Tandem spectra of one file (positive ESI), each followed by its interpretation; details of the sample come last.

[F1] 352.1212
MAJOR (> 10 %): 85.0284 [C4H5O2+]; 122.0269 [C3H8NO2S+]; 133.0283 [C8H5O2+]; 143.0854 [C11H11+]; 164.0374 [C5H10NO3S+ loss of C12H12O2]; 171.0803 [C12H11O+ loss of C5H11NO4S]; 189.0909 [C12H13O2+ loss of C5H9NO3S]; 191.1065 [C12H15O2+ loss of C5H7NO3S]; 293.1376 [C16H21O5+ loss of CHNS]. MINOR (≤ 10 %): 117.0697 [C9H9+]; 147.0441 [C9H7O2+]; 161.0961 [C11H13O+ loss of C6H9NO4S]; 190.0941; 209.1172 [C12H17O3+ loss of C5H5NO2S].
Result: Best ion formula, uncertain: C17H22NO5S+. Likely class: Carboxylic acids and derivatives. Confidence 0.76. Observed at 4.4 min.

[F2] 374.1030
MAJOR (> 10 %): 84.0808 [C5H10N+]; 130.0862 [C6H12NO2+]; 186.0194 [C5H9NNaO3S+ loss of C12H12O2]; 189.0907 [C12H13O2+ loss of C5H8NNaO3S]; 229.0833 [C12H14NaO3+ loss of C5H7NO2S]; 313.2844; 374.1032 [C17H21NNaO5S+ precursor]. MINOR (≤ 10 %): 81.0699 [C6H9+]; 83.0855 [C6H11+]; 85.0283 [C4H5O2+]; 95.0853 [C7H11+]; 105.0698 [C8H9+]; 108.0417 [C4H7NNaO+]; 117.0695 [C9H9+]; 123.1167 [C9H15+]; 133.0282 [C8H5O2+]; 135.1166 [C10H15+]; 143.0853 [C11H11+]; 152.0317 [C5H7NNaO3+]; 171.0804; 184.2062; 211.0728 [C12H12NaO2+ loss of C5H9NO3S]; 212.0806 [C12H13NaO2+•]; 245.0612 [C12H14NaO2S+ loss of C5H7NO3]; 268.2619; 286.0862 [C14H17NNaO2S+ loss of C3H4O3]; 314.2871; 332.0914 [C15H19NNaO4S+ loss of C2H2O]; 355.2632.
Result: Best ion formula, uncertain: C17H21NNaO5S+. Another ion of the same compound would help confirm this. Confidence 0.75. Observed at 4.4 min.

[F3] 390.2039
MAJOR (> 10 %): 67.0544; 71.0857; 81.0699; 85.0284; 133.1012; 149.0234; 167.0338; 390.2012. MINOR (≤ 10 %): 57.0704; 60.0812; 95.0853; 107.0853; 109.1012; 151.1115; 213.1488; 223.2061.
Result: By mass alone: 133.1012 C10H13+, 109.1012 C8H13+, 107.0853 C8H11+, 85.0284 C4H5O2+, 81.0699 C6H9+, 71.0857 C5H11+, 67.0544 C5H7+, 57.0704 C4H9+. Possible markers: 85.0284 (the acylcarnitine marker). Observed at 4.5 min.

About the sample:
Species: Homo sapiens
Mass spectrometer: Q Exactive
Preparation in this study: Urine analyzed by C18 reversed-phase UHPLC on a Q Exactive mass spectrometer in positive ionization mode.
Material: urine
Clinical group: type 1 diabetes
Method: C18 RP-UHPLC positive mode, Q Exactive
Data set: SEED Grants - - Urine
Tags: GNPS, Urine, SEED Grants, Metabolomics
